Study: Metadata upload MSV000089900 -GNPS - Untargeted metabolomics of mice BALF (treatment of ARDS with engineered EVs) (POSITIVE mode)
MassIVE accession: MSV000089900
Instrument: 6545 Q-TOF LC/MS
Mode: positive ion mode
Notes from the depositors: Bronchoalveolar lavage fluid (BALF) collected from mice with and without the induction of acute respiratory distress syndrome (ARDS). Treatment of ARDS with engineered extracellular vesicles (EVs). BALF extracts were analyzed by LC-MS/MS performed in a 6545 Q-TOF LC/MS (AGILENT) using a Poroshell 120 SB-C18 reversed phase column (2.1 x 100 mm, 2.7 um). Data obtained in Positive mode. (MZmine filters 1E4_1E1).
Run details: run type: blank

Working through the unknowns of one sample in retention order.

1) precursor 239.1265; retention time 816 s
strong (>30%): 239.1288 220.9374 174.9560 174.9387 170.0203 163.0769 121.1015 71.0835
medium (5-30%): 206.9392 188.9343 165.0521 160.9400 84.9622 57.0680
Not annotated.

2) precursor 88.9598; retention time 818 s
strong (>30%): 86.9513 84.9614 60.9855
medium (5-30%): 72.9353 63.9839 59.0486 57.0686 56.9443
Reads as inorganic or metal-containing ion. Estimated probability 0.80.

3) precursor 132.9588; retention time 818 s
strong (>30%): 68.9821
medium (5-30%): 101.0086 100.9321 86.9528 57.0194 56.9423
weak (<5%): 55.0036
Reads as inorganic or metal-containing ion. Estimated probability 0.80.

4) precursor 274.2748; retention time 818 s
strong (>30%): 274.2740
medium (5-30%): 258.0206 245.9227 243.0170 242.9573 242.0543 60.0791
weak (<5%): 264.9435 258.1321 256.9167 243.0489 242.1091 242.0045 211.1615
Unassigned.

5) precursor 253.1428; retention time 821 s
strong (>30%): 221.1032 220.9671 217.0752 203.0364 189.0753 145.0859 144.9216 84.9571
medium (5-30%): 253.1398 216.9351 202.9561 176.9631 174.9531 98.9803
Unknown.

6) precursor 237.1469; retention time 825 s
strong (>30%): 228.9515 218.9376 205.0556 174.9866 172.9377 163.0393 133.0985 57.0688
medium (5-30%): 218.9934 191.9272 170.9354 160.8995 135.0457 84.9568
Not annotated.

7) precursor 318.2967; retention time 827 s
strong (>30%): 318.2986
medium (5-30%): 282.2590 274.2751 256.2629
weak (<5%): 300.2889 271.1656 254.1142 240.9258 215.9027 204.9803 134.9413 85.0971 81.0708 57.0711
Best ion formula, uncertain: C18H40NO3+. Estimated probability 0.71.
Peaks:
m/z 57.0711 C4H9+
m/z 81.0708 C6H9+
m/z 256.2629 C16H34NO+ loss of C2H6O2
m/z 274.2751 C16H36NO2+ loss of C2H4O
m/z 300.2889 C18H38NO2+ loss of H2O
m/z 318.2986 C18H40NO3+ (precursor)

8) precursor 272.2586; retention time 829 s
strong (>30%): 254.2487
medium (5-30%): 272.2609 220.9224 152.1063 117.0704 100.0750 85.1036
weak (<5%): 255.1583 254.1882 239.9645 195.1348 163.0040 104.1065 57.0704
C16H34NO2+; most likely C16H33NO2 as [M+H]+. No structure assigned. Estimated probability 0.86.
Peaks:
m/z 57.0704 C4H9+
m/z 100.0750 C5H10NO+
m/z 254.2487 C16H32NO+ loss of H2O
m/z 272.2609 C16H34NO2+ (precursor)

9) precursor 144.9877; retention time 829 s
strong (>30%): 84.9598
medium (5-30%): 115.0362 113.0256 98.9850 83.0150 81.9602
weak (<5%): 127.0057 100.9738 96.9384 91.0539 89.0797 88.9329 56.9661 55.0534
Reads as inorganic or metal-containing ion. Estimated probability 0.80.

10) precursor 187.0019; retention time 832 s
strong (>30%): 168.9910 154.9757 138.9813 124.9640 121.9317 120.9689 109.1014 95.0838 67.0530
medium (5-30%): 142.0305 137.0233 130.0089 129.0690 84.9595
Mass differences fit H2O to 168.9910, CH4O to 154.9757.

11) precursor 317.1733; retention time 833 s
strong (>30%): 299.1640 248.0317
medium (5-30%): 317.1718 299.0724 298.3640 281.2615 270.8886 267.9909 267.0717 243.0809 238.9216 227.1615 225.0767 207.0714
Best ion formula, uncertain: C17H26NaO4+. Another ion of the same compound would help confirm this. Some main peaks are unassigned, so the spectrum may be mixed.

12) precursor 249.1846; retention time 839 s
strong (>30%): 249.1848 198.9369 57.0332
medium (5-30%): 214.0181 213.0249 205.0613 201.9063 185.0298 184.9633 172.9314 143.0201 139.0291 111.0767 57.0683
Not annotated.

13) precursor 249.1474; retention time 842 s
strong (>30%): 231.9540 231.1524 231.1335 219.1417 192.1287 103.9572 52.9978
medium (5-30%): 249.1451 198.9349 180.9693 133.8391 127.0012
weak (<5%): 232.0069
Composition C13H22NaO3+; not identified further. Another ion of the same compound would help confirm this. Some main peaks are unassigned, so the spectrum may be mixed.

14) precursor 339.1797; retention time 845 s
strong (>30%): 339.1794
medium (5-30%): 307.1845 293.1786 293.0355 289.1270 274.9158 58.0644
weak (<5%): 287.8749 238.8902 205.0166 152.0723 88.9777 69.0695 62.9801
Unassigned.

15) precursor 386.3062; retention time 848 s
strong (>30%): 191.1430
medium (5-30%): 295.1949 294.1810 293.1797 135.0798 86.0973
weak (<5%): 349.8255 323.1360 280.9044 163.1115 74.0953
[M+NH4]+ of C25H36O2; best candidate, uncertain: 2,2'-Methylenebis(6-tert-butyl-4-ethylphenol), CCc1cc(Cc2cc(CC)cc(C(C)(C)C)c2O)c(O)c(C(C)(C)C)c1. Estimated probability 0.57.
Candidates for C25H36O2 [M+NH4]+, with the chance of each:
0.57 2,2'-Methylenebis(6-tert-butyl-4-ethylphenol), CCc1cc(Cc2cc(CC)cc(C(C)(C)C)c2O)c(O)c(C(C)(C)C)c1
0.16 COc1c(Cc2cc(C)cc(C(C)(C)C)c2OC)cc(C)cc1C(C)(C)C
0.27 not listed
Peaks:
m/z 135.0798 C9H11O+
m/z 191.1430 C13H19O+

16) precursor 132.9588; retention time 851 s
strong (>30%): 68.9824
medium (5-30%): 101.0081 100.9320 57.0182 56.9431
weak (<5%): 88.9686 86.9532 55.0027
Reads as inorganic or metal-containing ion. Estimated probability 0.80.

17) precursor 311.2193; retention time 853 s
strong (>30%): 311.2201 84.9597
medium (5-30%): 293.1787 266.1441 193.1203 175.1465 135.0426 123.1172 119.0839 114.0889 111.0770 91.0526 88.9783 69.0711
No confident match or formula.

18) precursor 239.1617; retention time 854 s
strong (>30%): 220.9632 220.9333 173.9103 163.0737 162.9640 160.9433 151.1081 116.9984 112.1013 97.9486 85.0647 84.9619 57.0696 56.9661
Best ion formula, uncertain: C12H24NaO3+. Another ion of the same compound would help confirm this. Some main peaks are unassigned, so the spectrum may be mixed.

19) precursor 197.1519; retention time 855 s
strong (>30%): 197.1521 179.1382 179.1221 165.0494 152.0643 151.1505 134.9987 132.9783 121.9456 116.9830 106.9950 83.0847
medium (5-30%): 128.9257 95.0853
Best ion formula, uncertain: C12H21O2+. This scan alone may not settle the call. Some main peaks are unassigned, so the spectrum may be mixed.

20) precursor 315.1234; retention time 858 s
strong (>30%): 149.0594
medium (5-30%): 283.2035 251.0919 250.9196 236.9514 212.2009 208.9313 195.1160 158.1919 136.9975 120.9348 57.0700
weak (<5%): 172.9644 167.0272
Best ion formula, uncertain: C18H19O5+. Estimated probability 0.58.
Candidates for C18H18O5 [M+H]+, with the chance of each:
0.43 Diethylene glycol dibenzoate, O=C(OCCOCCOC(=O)c1ccccc1)c1ccccc1
0.57 not listed
Peaks:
m/z 57.0700 C4H9+
m/z 149.0594 C9H9O2+
m/z 195.1160 C15H15+
m/z 251.0919 C13H15O5+ loss of C5H4

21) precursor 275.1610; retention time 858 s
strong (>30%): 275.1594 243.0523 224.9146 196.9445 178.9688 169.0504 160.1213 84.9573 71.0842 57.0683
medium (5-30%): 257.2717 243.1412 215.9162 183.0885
Unknown.

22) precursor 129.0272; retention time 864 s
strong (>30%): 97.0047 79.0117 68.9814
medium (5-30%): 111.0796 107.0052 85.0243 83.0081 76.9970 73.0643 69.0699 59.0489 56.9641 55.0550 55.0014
Unknown.

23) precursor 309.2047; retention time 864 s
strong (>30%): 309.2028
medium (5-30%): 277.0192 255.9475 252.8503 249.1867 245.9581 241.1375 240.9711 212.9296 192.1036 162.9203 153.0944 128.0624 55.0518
No confident match or formula.

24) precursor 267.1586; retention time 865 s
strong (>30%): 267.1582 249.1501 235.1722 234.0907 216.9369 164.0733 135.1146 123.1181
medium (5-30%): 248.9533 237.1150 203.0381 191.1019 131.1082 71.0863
Mass differences fit H2O to 249.1501, C5H8O4 to 135.1146.

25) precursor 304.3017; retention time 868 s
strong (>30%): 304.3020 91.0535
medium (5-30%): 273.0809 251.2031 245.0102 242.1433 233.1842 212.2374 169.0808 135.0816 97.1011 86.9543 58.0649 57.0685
Tentatively Benzododecinium, CCCCCCCCCCCC[N+](C)(C)Cc1ccccc1 or a related isomer (C21H38N, [M]+).

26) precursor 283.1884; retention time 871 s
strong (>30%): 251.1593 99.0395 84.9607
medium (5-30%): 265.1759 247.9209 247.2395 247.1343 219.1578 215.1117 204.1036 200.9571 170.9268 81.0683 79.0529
Mass differences fit H2O to 265.1759.

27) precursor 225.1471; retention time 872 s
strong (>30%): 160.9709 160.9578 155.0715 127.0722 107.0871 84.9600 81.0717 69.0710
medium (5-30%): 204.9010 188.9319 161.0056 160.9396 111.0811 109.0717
Ranked ion formulas (unconfirmed): C13H21O3+, score 0.10.

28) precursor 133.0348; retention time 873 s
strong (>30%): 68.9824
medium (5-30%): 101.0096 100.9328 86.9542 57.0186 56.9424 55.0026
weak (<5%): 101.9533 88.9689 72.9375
Likely magnesium adduct ion: MgC3H9O4+. Estimated probability 0.74.

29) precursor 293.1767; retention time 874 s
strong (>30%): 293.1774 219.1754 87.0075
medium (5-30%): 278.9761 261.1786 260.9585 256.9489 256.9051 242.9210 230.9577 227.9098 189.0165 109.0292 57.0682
Mass differences fit C2H2O3 to 219.1754.
